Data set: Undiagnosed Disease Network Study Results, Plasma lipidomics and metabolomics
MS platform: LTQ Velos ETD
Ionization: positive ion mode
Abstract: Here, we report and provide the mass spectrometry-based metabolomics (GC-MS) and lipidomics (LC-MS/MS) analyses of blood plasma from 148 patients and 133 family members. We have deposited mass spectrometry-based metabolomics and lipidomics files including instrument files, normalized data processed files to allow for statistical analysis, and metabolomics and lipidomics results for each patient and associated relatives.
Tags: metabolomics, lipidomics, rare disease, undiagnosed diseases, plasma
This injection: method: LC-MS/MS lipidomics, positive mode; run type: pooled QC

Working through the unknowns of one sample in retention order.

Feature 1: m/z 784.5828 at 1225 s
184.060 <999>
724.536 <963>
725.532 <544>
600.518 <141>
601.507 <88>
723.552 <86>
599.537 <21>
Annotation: A weak lead: PC 36:3, C44H82NO8P, [M+H]+. A better scan would help confirm this.
Fragment ions: 725.532 = C41H76NO7P+•; 184.060 = C8H10NO4+

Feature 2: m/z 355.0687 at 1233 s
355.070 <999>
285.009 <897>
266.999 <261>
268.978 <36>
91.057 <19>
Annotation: Likely siloxane background ion.

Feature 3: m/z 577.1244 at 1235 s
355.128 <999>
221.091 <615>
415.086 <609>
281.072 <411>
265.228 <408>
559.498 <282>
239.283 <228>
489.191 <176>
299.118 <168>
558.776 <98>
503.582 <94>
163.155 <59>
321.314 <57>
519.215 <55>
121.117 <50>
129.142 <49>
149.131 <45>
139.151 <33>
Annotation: Likely siloxane background ion. A better scan would help confirm this.

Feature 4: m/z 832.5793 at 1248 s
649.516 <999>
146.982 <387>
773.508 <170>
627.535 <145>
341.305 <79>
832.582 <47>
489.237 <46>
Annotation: A weak lead: PC 38:4, C46H84NO8P, [M+Na]+.
Fragment ions: 832.582 = precursor; 773.508 = C43H75NaO8P+ (C3H9N lost); 627.535 = C41H71O4+; 489.237 = C25H39NaO6P+; 341.305 = C21H41O3+; 146.982 = C2H5NaO4P+

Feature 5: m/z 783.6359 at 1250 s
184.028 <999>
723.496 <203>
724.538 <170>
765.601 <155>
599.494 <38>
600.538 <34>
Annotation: Probably SM 40:3;O2, C45H87N2O6P, as [M+H]+. A better scan would help confirm this.
Fragment ions: 765.601 = C45H84NO6P+•; 184.028 = C8H9O3P+•

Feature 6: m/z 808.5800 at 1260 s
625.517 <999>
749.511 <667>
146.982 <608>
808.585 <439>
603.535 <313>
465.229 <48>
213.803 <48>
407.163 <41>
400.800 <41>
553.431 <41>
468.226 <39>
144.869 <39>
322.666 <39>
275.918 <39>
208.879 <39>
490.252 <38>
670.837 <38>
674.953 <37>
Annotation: Tentative composition C44H84NNaO8P+. Likely class: Glycerophospholipids.
Fragment ions: 808.585 = precursor; 749.511 = C41H75NaO8P+ (C3H9N lost); 603.535 = C39H71O4+; 146.982 = C2H5NaO4P+

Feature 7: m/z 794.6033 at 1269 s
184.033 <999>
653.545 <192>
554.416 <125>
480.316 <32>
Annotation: Tentative composition C46H85NO7P+.

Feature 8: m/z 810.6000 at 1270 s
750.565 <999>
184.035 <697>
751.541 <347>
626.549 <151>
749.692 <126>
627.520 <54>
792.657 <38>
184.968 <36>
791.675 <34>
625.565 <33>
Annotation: Tentative composition C46H85NO8P+. Some main peaks are unassigned, so the spectrum may be mixed.

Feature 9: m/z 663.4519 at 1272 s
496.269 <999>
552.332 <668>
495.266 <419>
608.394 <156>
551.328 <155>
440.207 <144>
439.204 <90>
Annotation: [M+H]+ of C42H63O4P, probably Tris(2,4-di-tert-butylphenyl)phosphate, CC(C)(C)c1ccc(OP(=O)(Oc2ccc(C(C)(C)C)cc2C(C)(C)C)Oc2ccc(C(C)(C)C)cc2C(C)(C)C)c(C(C)(C)C)c1.

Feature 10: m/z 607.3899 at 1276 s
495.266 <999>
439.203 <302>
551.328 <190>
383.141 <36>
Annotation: Likely formula C38H55O4P ([M+H]+, ion C38H56O4P+). Likely class: Organic phosphoric acids and derivatives.
Structure candidates for C38H55O4P [M+H]+, most likely first: 16% CC(C)(C)c1ccc(OP(=O)(Oc2ccc(C(C)(C)C)cc2C(C)(C)C)Oc2ccc(C(C)(C)C)cc2C(C)(C)C)cc1 (in silico); 4% (2-tert-butylphenyl) bis(2,4-ditert-butylphenyl) phosphate, CC(C)(C)c1ccc(OP(=O)(Oc2ccccc2C(C)(C)C)Oc2ccc(C(C)(C)C)cc2C(C)(C)C)c(C(C)(C)C)c1; 80% none of these
Fragment ions: 551.328 = C34H48O4P+ (C4H8 lost); 495.266 = C30H40O4P+; 439.203 = C26H32O4P+

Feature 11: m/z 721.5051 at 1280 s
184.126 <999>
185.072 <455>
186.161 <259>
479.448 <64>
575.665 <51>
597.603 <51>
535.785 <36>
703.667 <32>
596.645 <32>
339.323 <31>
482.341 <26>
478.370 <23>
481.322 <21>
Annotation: Tentative composition C38H73O12+. A better scan would help confirm this.

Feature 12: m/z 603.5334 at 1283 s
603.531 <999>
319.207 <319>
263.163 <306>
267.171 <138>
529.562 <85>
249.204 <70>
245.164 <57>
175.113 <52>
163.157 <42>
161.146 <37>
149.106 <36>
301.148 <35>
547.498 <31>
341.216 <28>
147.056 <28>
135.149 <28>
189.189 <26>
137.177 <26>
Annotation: The ion is C39H71O4+. A better scan would help confirm this.

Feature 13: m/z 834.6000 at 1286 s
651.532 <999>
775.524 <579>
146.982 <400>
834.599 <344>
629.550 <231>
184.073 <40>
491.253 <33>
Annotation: Tentative composition C46H86NNaO8P+. Likely class: Glycerophospholipids.
Fragment ions: 834.599 = precursor; 775.524 = C43H77NaO8P+ (C3H9N lost); 146.982 = C2H5NaO4P+

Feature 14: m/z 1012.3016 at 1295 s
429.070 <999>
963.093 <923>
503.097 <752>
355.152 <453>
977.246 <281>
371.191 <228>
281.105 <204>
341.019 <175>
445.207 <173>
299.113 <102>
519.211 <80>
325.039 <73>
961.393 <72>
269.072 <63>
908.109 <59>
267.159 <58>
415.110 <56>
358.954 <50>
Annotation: Likely siloxane background ion. A better scan would help confirm this.

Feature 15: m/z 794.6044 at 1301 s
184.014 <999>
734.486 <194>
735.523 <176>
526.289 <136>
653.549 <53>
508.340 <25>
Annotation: A weak lead: PC 38:3, C46H86NO8P, [M+H-H2O]+. A better scan would help confirm this.

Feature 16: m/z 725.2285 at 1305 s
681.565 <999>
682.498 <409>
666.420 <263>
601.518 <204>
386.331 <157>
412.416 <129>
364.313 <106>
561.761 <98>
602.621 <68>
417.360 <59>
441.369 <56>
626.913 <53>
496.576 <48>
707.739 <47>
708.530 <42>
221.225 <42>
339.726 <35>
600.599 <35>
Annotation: Tentative composition C33H41O18+. A better scan would help confirm this. Some main peaks are unassigned, so the spectrum may be mixed.

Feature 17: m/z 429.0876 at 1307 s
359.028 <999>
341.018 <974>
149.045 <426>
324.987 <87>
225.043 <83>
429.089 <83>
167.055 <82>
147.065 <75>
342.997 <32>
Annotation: Likely siloxane background ion.

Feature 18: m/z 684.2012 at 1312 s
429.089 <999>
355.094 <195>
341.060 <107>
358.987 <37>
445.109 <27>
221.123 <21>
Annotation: Likely siloxane background ion. A better scan would help confirm this.

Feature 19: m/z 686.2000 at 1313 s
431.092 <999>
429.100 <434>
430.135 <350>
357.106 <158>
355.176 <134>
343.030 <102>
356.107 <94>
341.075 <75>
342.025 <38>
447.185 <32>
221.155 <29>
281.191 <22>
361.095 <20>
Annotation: Likely siloxane background ion. A better scan would help confirm this.

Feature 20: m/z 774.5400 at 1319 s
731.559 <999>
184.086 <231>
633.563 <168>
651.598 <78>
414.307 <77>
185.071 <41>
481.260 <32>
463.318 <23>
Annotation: Tentative composition C43H78NNaO7P+. A better scan would help confirm this. Some main peaks are unassigned, so the spectrum may be mixed.

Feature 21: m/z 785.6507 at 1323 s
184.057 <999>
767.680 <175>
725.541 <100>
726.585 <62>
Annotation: The ion is C45H90N2O6P+. A better scan would help confirm this. Some main peaks are unassigned, so the spectrum may be mixed.

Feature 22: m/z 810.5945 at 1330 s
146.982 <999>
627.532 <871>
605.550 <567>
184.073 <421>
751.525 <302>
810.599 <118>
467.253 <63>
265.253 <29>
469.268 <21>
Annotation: Tentative composition C44H86NNaO8P+. A better scan would help confirm this.
Fragment ions: 810.599 = precursor; 751.525 = C41H77NaO8P+ (C3H9N lost); 605.550 = C39H73O4+; 467.253 = C23H41NaO6P+; 146.982 = C2H5NaO4P+

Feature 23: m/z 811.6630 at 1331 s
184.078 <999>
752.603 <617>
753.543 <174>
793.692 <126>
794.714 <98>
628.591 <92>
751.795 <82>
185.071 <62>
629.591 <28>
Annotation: Tentative composition C47H92N2O6P+. A better scan would help confirm this.

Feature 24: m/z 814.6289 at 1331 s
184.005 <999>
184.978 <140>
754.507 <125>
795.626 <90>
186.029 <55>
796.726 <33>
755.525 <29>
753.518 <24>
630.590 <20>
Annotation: Tentative composition C46H89NO8P+. A better scan would help confirm this. Some main peaks are unassigned, so the spectrum may be mixed.

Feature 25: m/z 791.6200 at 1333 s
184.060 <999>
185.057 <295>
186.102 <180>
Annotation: Tentative composition C47H84NO8+.
